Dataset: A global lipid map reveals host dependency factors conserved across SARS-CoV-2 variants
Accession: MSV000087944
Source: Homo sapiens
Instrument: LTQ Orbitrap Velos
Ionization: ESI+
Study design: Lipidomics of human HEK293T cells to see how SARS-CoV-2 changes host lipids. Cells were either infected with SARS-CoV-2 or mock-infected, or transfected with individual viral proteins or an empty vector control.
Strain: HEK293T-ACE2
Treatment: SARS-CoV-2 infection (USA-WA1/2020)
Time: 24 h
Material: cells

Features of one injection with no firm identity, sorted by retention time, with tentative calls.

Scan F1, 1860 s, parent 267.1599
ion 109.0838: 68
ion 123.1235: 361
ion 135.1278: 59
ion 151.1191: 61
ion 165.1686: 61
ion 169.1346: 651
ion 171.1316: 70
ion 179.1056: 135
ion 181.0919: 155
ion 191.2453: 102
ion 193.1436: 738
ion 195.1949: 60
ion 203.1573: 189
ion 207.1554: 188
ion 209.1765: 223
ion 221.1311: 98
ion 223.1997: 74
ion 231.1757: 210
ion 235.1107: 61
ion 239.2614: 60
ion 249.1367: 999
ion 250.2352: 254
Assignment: Best ion formula, uncertain: C15H23O4+. Much of the strong signal is not assigned to this ion.

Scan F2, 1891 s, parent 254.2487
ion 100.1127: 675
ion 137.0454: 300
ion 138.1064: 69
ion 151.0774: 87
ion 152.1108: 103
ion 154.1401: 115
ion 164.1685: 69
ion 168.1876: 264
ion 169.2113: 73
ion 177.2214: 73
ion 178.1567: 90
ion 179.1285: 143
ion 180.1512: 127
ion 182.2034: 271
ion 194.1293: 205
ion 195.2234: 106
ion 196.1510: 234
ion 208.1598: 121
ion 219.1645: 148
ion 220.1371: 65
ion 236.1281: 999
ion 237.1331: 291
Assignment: Best ion formula, uncertain: C16H32NO+. Much of the strong signal is not assigned to this ion.

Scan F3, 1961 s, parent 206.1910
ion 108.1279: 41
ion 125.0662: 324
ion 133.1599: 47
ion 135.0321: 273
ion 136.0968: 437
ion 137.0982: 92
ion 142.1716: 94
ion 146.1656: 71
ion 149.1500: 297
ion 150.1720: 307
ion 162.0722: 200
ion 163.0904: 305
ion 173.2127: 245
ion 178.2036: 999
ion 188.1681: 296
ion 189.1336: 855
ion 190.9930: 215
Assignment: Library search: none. Formula: undetermined.

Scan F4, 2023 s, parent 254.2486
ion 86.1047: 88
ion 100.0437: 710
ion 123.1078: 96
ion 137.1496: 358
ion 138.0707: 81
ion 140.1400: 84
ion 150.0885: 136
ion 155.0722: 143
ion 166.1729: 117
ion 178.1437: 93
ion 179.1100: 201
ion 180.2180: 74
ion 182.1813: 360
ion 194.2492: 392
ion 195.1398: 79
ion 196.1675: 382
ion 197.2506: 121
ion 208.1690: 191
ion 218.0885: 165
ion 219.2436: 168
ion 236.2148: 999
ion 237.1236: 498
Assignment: Best ion formula, uncertain: C16H32NO+. Much of the strong signal is not assigned to this ion.
